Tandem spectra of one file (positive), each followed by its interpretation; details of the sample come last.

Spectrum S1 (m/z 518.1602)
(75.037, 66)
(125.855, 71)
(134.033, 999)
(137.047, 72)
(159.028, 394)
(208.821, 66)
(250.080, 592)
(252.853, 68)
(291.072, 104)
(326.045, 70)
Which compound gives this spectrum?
Ranked ion formulas (unconfirmed): C24H28N3O8S+ 0.15. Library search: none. tR 0.4 min.

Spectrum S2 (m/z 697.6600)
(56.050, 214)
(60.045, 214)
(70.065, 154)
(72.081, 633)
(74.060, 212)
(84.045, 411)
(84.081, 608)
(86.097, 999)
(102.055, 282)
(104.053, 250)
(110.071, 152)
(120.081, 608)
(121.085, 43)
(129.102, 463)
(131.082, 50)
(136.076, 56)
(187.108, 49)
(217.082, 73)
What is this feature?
Ranked ion formulas (unconfirmed): C46H85N2O2+ 0.56. Assuming C46H85N2O2+: fragments: 136.076 C8H10NO+, 131.082 C5H11N2O2+, 129.102 C6H13N2O+, 120.081 C8H10N+, 102.055 C4H8NO2+, 86.097 C5H12N+, 84.081 C5H10N+, 84.045 C4H6NO+, 74.060 C3H8NO+, 72.081 C4H10N+, 70.065 C4H8N+, 60.045 C2H6NO+, 56.050 C3H6N+. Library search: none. tR 4.3 min.

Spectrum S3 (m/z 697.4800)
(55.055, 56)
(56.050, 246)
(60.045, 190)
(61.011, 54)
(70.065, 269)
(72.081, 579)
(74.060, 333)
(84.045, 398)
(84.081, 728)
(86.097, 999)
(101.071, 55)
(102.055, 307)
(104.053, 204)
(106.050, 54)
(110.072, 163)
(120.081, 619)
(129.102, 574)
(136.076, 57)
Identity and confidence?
By mass alone: 136.076 C8H10NO+, 129.102 C6H13N2O+, 120.081 C8H10N+, 110.072 C5H8N3+, 106.050 C3H8NO3+, 102.055 C4H8NO2+, 101.071 C4H9N2O+, 86.097 C5H12N+, 84.081 C5H10N+, 84.045 C4H6NO+, 74.060 C3H8NO+, 72.081 C4H10N+, 70.065 C4H8N+, 60.045 C2H6NO+, 56.050 C3H6N+, 55.055 C4H7+. Possible markers: 120.081 (phenylalanine immonium), 110.072 (histidine immonium), 86.097 (leucine or isoleucine immonium). Ranked ion formulas (unconfirmed): C41H65N2O7+ 0.24. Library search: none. tR 4.3 min.

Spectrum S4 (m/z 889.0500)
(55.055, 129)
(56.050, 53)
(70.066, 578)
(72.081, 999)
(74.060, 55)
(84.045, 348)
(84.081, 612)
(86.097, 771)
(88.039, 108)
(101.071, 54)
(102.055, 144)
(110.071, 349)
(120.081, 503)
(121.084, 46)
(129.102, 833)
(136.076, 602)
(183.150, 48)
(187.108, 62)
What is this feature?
By mass alone: 136.076 C8H10NO+, 129.102 C6H13N2O+, 120.081 C8H10N+, 110.071 C5H8N3+, 102.055 C4H8NO2+, 101.071 C4H9N2O+, 88.039 C3H6NO2+, 86.097 C5H12N+, 84.081 C5H10N+, 84.045 C4H6NO+, 74.060 C3H8NO+, 72.081 C4H10N+, 70.066 C4H8N+, 56.050 C3H6N+, 55.055 C4H7+. Possible markers: 136.076 (tyrosine immonium), 120.081 (phenylalanine immonium), 110.071 (histidine immonium). No formula scored well. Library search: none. tR 4.5 min.

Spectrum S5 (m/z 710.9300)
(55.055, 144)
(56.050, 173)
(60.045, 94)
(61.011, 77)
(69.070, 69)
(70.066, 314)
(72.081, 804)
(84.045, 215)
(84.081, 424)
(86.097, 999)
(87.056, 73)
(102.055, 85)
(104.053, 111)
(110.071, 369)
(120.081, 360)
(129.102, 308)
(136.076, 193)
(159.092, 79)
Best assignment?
By mass alone: 159.092 C10H11N2+, 136.076 C8H10NO+, 129.102 C6H13N2O+, 120.081 C8H10N+, 110.071 C5H8N3+, 102.055 C4H8NO2+, 87.056 C3H7N2O+, 86.097 C5H12N+, 84.081 C5H10N+, 84.045 C4H6NO+, 72.081 C4H10N+, 70.066 C4H8N+, 69.070 C5H9+, 60.045 C2H6NO+, 56.050 C3H6N+, 55.055 C4H7+. Possible markers: 136.076 (tyrosine immonium), 120.081 (phenylalanine immonium), 110.071 (histidine immonium). No formula scored well. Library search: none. tR 4.7 min.

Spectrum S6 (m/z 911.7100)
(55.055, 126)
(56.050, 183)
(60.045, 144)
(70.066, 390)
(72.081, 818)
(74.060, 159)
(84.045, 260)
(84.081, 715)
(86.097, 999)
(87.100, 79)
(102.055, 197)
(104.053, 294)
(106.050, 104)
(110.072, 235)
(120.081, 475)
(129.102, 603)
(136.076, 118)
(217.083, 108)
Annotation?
By mass alone: 136.076 C8H10NO+, 129.102 C6H13N2O+, 120.081 C8H10N+, 110.072 C5H8N3+, 106.050 C3H8NO3+, 102.055 C4H8NO2+, 86.097 C5H12N+, 84.081 C5H10N+, 84.045 C4H6NO+, 74.060 C3H8NO+, 72.081 C4H10N+, 70.066 C4H8N+, 60.045 C2H6NO+, 56.050 C3H6N+, 55.055 C4H7+. Possible markers: 120.081 (phenylalanine immonium), 110.072 (histidine immonium), 86.097 (leucine or isoleucine immonium). No formula scored well. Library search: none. tR 4.8 min.

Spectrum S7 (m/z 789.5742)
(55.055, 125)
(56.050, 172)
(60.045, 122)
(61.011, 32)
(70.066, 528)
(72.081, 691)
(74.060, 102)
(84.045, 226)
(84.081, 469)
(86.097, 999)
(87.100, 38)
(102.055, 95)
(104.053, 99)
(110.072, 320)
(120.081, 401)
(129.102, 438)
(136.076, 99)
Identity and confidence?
By mass alone: 136.076 C8H10NO+, 129.102 C6H13N2O+, 120.081 C8H10N+, 110.072 C5H8N3+, 102.055 C4H8NO2+, 86.097 C5H12N+, 84.081 C5H10N+, 84.045 C4H6NO+, 74.060 C3H8NO+, 72.081 C4H10N+, 70.066 C4H8N+, 60.045 C2H6NO+, 56.050 C3H6N+. Possible markers: 120.081 (phenylalanine immonium), 110.072 (histidine immonium), 86.097 (leucine or isoleucine immonium). No formula scored well. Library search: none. tR 4.9 min.

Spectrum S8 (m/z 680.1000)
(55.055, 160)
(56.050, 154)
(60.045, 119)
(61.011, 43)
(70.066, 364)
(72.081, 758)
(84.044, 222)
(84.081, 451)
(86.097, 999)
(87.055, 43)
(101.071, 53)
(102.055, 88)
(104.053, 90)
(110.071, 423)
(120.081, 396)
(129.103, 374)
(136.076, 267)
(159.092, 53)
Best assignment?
By mass alone: 159.092 C10H11N2+, 136.076 C8H10NO+, 129.103 C6H13N2O+, 120.081 C8H10N+, 110.071 C5H8N3+, 102.055 C4H8NO2+, 101.071 C4H9N2O+, 86.097 C5H12N+, 84.081 C5H10N+, 84.044 C4H6NO+, 72.081 C4H10N+, 70.066 C4H8N+, 60.045 C2H6NO+, 56.050 C3H6N+, 55.055 C4H7+. Possible markers: 136.076 (tyrosine immonium), 120.081 (phenylalanine immonium), 110.071 (histidine immonium). No formula scored well. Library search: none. tR 4.9 min.

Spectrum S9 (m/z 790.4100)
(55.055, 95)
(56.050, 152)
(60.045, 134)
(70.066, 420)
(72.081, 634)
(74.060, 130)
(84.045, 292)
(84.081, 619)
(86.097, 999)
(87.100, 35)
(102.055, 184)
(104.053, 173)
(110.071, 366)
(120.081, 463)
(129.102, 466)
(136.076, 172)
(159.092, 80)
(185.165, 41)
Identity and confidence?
By mass alone: 159.092 C10H11N2+, 136.076 C8H10NO+, 129.102 C6H13N2O+, 120.081 C8H10N+, 110.071 C5H8N3+, 102.055 C4H8NO2+, 86.097 C5H12N+, 84.081 C5H10N+, 84.045 C4H6NO+, 74.060 C3H8NO+, 72.081 C4H10N+, 70.066 C4H8N+, 60.045 C2H6NO+, 56.050 C3H6N+, 55.055 C4H7+. Possible markers: 136.076 (tyrosine immonium), 120.081 (phenylalanine immonium), 110.071 (histidine immonium). No formula scored well. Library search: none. tR 5.0 min.

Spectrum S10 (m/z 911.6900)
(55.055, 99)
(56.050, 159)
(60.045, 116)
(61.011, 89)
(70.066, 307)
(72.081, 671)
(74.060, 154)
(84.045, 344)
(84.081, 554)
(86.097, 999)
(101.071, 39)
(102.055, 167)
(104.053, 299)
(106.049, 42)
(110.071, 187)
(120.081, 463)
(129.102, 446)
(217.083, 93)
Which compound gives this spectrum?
By mass alone: 129.102 C6H13N2O+, 120.081 C8H10N+, 110.071 C5H8N3+, 102.055 C4H8NO2+, 86.097 C5H12N+, 84.081 C5H10N+, 84.045 C4H6NO+, 74.060 C3H8NO+, 72.081 C4H10N+, 70.066 C4H8N+, 60.045 C2H6NO+, 56.050 C3H6N+, 55.055 C4H7+. Possible markers: 120.081 (phenylalanine immonium), 110.071 (histidine immonium), 86.097 (leucine or isoleucine immonium). No formula scored well. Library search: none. tR 5.1 min.

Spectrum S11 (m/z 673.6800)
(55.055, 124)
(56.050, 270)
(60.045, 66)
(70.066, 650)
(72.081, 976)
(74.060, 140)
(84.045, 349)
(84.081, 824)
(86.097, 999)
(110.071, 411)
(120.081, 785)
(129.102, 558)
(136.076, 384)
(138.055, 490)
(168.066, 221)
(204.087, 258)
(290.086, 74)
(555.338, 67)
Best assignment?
By mass alone: 168.066 C8H10NO3+, 138.055 C7H8NO2+, 136.076 C8H10NO+, 129.102 C6H13N2O+, 120.081 C8H10N+, 110.071 C5H8N3+, 86.097 C5H12N+, 84.081 C5H10N+, 84.045 C4H6NO+, 74.060 C3H8NO+, 72.081 C4H10N+, 70.066 C4H8N+, 60.045 C2H6NO+, 56.050 C3H6N+, 55.055 C4H7+. Possible markers: 136.076 (tyrosine immonium), 120.081 (phenylalanine immonium), 110.071 (histidine immonium). No formula scored well. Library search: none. tR 5.1 min.

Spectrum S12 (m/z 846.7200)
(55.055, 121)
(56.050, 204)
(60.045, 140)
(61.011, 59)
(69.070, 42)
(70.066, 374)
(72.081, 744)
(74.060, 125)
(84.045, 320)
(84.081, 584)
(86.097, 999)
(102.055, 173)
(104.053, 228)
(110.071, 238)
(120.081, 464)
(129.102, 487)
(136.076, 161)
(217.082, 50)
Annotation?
By mass alone: 136.076 C8H10NO+, 129.102 C6H13N2O+, 120.081 C8H10N+, 110.071 C5H8N3+, 102.055 C4H8NO2+, 86.097 C5H12N+, 84.081 C5H10N+, 84.045 C4H6NO+, 74.060 C3H8NO+, 72.081 C4H10N+, 70.066 C4H8N+, 60.045 C2H6NO+, 56.050 C3H6N+, 55.055 C4H7+. Possible markers: 136.076 (tyrosine immonium), 120.081 (phenylalanine immonium), 110.071 (histidine immonium). No formula scored well. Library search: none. tR 5.1 min.

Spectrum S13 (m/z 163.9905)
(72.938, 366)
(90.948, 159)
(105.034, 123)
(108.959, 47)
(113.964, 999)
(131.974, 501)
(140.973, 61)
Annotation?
Likely inorganic or metal-containing ion. tR 5.2 min.

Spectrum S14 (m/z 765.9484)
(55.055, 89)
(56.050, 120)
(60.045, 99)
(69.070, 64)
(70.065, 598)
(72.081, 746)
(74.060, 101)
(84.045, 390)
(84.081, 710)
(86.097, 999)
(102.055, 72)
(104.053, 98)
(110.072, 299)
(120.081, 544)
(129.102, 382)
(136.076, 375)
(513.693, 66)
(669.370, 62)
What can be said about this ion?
By mass alone: 136.076 C8H10NO+, 129.102 C6H13N2O+, 120.081 C8H10N+, 110.072 C5H8N3+, 102.055 C4H8NO2+, 86.097 C5H12N+, 84.081 C5H10N+, 84.045 C4H6NO+, 74.060 C3H8NO+, 72.081 C4H10N+, 70.065 C4H8N+, 69.070 C5H9+, 60.045 C2H6NO+, 56.050 C3H6N+, 55.055 C4H7+. Possible markers: 136.076 (tyrosine immonium), 120.081 (phenylalanine immonium), 110.072 (histidine immonium). No formula scored well. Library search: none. tR 5.2 min.

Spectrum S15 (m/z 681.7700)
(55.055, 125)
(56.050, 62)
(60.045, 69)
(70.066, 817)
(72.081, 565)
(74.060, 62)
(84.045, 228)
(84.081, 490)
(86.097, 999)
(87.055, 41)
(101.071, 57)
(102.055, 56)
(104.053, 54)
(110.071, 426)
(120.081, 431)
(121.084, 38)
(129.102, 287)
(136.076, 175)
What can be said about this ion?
By mass alone: 136.076 C8H10NO+, 129.102 C6H13N2O+, 120.081 C8H10N+, 110.071 C5H8N3+, 102.055 C4H8NO2+, 101.071 C4H9N2O+, 86.097 C5H12N+, 84.081 C5H10N+, 84.045 C4H6NO+, 74.060 C3H8NO+, 72.081 C4H10N+, 70.066 C4H8N+, 60.045 C2H6NO+, 56.050 C3H6N+, 55.055 C4H7+. Possible markers: 136.076 (tyrosine immonium), 120.081 (phenylalanine immonium), 110.071 (histidine immonium). No formula scored well. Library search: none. tR 5.3 min.

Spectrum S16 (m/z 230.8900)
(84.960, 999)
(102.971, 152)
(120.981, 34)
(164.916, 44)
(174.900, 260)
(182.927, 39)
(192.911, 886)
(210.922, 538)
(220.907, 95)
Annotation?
Likely inorganic or metal-containing ion. tR 5.4 min.

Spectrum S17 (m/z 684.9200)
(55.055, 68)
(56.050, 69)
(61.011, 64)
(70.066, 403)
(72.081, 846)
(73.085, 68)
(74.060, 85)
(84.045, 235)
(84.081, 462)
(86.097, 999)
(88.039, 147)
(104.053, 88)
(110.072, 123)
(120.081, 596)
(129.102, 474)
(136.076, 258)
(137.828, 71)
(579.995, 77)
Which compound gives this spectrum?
By mass alone: 136.076 C8H10NO+, 129.102 C6H13N2O+, 120.081 C8H10N+, 110.072 C5H8N3+, 88.039 C3H6NO2+, 86.097 C5H12N+, 84.081 C5H10N+, 84.045 C4H6NO+, 74.060 C3H8NO+, 72.081 C4H10N+, 70.066 C4H8N+, 56.050 C3H6N+, 55.055 C4H7+. Possible markers: 136.076 (tyrosine immonium), 120.081 (phenylalanine immonium), 86.097 (leucine or isoleucine immonium). No formula scored well. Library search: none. tR 5.7 min.

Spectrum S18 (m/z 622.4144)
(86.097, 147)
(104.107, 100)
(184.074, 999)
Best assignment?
By mass alone: 104.107 C5H14NO+, 86.097 C5H12N+. Ranked ion formulas (unconfirmed): C29H61NNaO11+ 0.18. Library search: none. tR 6.9 min.

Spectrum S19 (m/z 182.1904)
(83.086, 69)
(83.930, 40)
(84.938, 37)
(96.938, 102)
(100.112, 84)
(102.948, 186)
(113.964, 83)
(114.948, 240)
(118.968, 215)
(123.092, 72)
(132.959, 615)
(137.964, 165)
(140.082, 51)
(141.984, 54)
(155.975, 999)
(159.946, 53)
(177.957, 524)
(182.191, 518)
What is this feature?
Best ion formula, uncertain: C12H24N+. Some main peaks are unassigned, so the spectrum may be mixed. tR 11.8 min.

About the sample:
Sample origin: Mus musculus
Mass spectrometer: Q Exactive
Extract: methanol-water (1:1)
Method: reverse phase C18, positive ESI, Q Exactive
Title: ABX 3D Mouse Plates 1-16
